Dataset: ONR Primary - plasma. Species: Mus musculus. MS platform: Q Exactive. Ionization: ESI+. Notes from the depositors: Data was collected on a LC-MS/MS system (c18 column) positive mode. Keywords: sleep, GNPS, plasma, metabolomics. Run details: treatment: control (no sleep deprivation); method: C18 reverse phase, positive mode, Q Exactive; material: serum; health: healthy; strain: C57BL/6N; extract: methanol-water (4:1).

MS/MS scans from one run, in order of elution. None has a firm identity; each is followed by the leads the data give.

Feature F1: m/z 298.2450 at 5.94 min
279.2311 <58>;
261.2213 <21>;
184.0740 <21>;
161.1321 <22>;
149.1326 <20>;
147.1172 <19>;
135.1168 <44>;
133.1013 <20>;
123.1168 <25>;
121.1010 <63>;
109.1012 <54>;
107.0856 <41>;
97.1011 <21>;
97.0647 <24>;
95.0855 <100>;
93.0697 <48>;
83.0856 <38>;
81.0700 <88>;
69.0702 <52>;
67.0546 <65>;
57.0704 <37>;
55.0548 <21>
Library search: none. No confident formula. Low-mass fragments fit 95.0855 C7H11+, 81.0700 C6H9+, 67.0546 C5H7+.

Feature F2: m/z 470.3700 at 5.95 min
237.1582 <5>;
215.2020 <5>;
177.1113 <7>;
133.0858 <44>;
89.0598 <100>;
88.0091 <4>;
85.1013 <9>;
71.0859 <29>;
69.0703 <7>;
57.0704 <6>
Peaks explained: 133.0858 C6H13O3+, 89.0598 C4H9O2+. Tentatively CCCCCCCCCOCCOCCOCCOCCOCCOCCOCCO or a related isomer (C23H48O8, [M+NH4]+). Likely class: Organooxygen compounds. (p = 0.52).
Candidates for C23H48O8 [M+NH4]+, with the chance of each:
- CCCCCCCCCOCCOCCOCCOCCOCCOCCOCCO, p=0.41
- CCC(C)CCCCCOCCOCCOCCOCCOCCOCCOCCO (in silico), p=0.03
- CC(C)CCCCCCOCCOCCOCCOCCOCCOCCOCCO (in silico), p=0.03
- none of these, p=0.53

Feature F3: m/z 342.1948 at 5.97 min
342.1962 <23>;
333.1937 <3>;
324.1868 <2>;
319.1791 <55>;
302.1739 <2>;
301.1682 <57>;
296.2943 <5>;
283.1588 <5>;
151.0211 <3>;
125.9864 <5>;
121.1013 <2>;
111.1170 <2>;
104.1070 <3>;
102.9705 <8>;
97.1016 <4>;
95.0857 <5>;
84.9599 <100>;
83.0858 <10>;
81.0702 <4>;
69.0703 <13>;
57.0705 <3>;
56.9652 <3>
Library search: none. No confident formula. Low-mass fragments fit 95.0857 C7H11+, 83.0858 C6H11+, 69.0703 C5H9+.

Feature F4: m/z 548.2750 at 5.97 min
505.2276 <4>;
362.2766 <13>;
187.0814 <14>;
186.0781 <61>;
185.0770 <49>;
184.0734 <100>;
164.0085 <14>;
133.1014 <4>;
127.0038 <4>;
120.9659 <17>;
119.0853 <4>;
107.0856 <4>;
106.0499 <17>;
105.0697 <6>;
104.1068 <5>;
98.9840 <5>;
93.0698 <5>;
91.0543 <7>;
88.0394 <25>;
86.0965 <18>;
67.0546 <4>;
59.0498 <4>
Peaks explained: 106.0499 C3H8NO3+, 88.0394 C3H6NO2+, 86.0965 C5H12N+. Ion formula probably C27H44NNaO7P+. (p = 0.64)

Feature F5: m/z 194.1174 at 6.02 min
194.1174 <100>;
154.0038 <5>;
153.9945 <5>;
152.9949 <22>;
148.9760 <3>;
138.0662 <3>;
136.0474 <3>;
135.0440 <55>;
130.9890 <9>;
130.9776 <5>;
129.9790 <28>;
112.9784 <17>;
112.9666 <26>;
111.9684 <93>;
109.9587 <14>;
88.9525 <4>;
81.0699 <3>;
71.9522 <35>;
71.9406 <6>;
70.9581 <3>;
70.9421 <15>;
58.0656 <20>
Assigned ions: 135.0440 C8H7O2+, 58.0656 C3H8N+. Ion C11H16NO2+, likely [M]+ of C11H16NO2; structure open. Some main peaks are unassigned, so the spectrum may be mixed.

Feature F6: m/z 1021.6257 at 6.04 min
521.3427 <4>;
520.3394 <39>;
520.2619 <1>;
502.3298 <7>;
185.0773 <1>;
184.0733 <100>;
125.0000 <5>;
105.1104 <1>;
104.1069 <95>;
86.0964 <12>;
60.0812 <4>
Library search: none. No confident formula. Low-mass fragments fit 104.1069 C5H14NO+, 86.0964 C5H12N+. Possible markers: 104.1069 (choline).

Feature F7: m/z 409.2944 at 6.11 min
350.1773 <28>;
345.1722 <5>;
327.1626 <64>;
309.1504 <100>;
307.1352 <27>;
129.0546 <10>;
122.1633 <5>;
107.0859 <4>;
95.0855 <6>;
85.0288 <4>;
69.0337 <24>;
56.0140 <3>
Ion formula probably C24H41O5+. Another ion of the same compound would help confirm this. Some main peaks are unassigned, so the spectrum may be mixed.

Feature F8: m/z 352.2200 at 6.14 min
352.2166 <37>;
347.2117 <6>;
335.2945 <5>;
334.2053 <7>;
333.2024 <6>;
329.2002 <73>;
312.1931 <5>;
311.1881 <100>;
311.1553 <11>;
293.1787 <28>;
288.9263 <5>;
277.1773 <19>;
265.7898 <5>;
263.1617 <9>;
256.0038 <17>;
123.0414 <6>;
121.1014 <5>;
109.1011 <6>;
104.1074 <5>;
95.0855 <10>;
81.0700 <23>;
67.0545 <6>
Ion formula probably C16H31N3NaO4+. The call may need more than this one scan. Some main peaks are unassigned, so the spectrum may be mixed.

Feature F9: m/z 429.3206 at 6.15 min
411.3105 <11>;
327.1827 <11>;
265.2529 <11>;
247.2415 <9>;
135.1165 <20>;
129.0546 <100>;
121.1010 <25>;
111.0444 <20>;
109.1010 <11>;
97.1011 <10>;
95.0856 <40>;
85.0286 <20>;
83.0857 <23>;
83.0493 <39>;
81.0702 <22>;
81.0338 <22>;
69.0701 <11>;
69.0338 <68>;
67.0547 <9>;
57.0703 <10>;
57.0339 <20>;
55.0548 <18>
Main product ions: 129.0546 C6H9O3+, 95.0856 C7H11+, 69.0338 C4H5O+. Tentatively Sorbitan monooleate, CCCCCCCCC=CCCCCCCCC(=O)OCC(O)C1OCC(O)C1O or a related isomer (C24H44O6, [M+H]+). (p = 0.52).
Candidates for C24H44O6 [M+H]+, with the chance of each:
- Sorbitan monooleate, CCCCCCCCC=CCCCCCCCC(=O)OCC(O)C1OCC(O)C1O, p=0.38
- CCCCCCCCC=CCCCCCCCC(=O)OC(CO)C1OCC(O)C1O, p=0.05
- none of these, p=0.57

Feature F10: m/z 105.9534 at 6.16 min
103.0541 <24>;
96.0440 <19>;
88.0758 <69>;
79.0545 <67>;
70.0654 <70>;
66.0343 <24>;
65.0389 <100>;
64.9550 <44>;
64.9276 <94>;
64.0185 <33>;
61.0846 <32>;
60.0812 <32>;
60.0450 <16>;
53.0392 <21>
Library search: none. No confident formula.

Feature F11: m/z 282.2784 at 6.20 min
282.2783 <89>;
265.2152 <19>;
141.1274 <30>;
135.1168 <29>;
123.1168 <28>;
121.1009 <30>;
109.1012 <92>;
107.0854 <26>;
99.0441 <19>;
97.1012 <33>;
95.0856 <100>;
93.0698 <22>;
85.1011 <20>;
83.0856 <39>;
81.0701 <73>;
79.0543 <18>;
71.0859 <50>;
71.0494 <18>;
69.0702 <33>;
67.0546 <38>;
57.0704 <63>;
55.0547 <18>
Tentatively octadeca-9,12-dien-2-one, CCCCCC=CCC=CCCCCCCC(C)=O or a related isomer (C18H32O, [M+NH4]+). (p = 0.51)

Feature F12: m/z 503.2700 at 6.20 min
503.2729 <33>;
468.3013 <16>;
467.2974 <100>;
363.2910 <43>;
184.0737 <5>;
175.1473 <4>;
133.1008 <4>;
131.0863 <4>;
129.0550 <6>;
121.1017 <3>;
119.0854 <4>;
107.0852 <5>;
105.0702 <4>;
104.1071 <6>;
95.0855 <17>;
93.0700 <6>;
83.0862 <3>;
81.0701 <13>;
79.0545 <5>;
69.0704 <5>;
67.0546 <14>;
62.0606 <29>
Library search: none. No confident formula. Low-mass fragments fit 95.0855 C7H11+, 67.0546 C5H7+, 62.0606 C2H8NO+.

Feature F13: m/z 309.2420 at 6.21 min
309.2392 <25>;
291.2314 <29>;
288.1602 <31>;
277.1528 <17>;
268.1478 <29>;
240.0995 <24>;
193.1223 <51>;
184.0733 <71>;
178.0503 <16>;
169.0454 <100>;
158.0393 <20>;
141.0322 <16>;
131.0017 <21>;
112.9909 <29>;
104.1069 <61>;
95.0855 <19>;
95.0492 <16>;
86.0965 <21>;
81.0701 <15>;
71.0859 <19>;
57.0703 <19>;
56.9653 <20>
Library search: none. No confident formula. Precursor loses H2O to 291.2314. Low-mass fragments fit 104.1069 C5H14NO+, 95.0855 C7H11+, 86.0965 C5H12N+. Possible markers: 104.1069 (choline).

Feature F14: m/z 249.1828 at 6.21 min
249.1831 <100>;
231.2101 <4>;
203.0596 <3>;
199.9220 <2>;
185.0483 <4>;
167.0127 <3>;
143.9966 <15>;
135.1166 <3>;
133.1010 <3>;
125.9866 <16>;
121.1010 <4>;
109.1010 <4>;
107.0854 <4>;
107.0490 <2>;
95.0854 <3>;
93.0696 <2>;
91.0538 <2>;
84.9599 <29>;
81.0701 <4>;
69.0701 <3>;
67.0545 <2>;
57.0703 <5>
Ion formula probably C14H26NaO2+. Another ion of the same compound would help confirm this.

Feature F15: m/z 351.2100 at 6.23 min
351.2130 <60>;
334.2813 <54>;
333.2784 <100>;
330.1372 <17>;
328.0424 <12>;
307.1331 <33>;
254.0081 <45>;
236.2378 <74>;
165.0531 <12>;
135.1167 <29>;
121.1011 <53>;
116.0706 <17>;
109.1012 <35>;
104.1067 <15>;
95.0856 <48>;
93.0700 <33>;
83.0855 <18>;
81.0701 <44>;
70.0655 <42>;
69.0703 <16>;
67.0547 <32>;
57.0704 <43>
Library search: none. No confident formula. Low-mass fragments fit 121.1011 C9H13+, 95.0856 C7H11+, 81.0701 C6H9+.

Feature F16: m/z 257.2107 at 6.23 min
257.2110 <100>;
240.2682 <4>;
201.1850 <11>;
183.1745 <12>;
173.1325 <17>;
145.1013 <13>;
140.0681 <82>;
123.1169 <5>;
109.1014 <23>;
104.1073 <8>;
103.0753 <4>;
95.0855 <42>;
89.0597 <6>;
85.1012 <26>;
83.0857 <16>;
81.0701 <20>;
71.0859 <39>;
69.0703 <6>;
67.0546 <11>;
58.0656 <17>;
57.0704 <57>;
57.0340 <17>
Main product ions: 95.0855 C7H11+, 71.0859 C5H11+, 57.0704 C4H9+. Tentatively the lipid MG 12:0 (C15H30O4, [M+H-H2O]+). (p = 0.69)

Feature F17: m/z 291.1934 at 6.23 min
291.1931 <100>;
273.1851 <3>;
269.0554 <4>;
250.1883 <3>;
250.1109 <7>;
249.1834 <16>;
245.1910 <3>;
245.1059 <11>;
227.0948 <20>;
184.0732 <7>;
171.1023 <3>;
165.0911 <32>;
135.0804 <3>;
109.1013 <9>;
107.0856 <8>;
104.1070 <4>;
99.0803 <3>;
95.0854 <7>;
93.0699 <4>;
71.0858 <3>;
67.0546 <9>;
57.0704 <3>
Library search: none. No confident formula. Precursor loses C2H2O to 249.1834. Low-mass fragments fit 109.1013 C8H13+, 107.0856 C8H11+, 67.0546 C5H7+.

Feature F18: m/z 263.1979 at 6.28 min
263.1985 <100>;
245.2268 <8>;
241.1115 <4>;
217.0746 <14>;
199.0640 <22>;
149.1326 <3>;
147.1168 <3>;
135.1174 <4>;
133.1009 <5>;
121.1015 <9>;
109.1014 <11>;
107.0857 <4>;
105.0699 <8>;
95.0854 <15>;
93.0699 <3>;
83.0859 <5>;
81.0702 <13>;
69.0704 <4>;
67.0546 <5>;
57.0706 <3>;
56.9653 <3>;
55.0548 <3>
Ion formula C15H28NaO2+; adduct and structure open. Another ion of the same compound would help confirm this. (p = 0.97)

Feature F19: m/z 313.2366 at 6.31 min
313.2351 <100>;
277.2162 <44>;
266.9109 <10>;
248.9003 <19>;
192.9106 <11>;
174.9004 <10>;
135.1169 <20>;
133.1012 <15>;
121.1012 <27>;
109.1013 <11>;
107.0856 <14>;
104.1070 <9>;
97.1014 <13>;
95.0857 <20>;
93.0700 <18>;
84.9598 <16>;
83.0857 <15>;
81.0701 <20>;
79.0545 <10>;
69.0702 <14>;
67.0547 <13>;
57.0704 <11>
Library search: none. No confident formula. Precursor loses 2 H2O to 277.2162. Low-mass fragments fit 121.1012 C9H13+, 95.0857 C7H11+, 81.0701 C6H9+.

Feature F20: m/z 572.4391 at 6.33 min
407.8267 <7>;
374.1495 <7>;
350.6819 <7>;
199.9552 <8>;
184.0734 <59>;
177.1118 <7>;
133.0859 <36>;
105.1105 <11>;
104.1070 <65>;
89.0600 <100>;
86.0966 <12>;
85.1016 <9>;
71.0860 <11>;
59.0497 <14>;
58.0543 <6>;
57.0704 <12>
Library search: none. No confident formula. Low-mass fragments fit 133.0859 C6H13O3+, 104.1070 C5H14NO+, 89.0600 C4H9O2+. Possible markers: 133.0859 (polyethylene glycol unit), 104.1070 (choline), 89.0600 (polyethylene glycol unit).

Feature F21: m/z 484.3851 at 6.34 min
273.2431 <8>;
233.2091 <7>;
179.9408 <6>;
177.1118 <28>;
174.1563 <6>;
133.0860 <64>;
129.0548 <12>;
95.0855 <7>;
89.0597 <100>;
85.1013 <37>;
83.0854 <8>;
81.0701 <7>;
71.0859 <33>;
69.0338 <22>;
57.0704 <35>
Fragment formulas: 133.0860 C6H13O3+, 89.0597 C4H9O2+, 85.1013 C6H13+, 57.0704 C4H9+. Tentatively CCCCCCCCCCOCCOCCOCCOCCOCCOCCOCCO or a related isomer (C24H50O8, [M+NH4]+). (p = 0.64).
Candidates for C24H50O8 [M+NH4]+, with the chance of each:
- CCCCCCCCCCOCCOCCOCCOCCOCCOCCOCCO, p=0.64
- none of these, p=0.36

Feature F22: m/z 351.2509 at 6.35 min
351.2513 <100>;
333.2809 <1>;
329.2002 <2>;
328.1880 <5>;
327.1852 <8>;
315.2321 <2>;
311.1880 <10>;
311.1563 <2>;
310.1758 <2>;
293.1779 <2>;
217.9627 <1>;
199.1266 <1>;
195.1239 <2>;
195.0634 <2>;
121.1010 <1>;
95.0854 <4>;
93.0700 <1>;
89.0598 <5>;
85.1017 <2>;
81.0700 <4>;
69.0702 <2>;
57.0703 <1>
Ion formula C19H36NaO4+; adduct and structure open. A better scan would help confirm this.
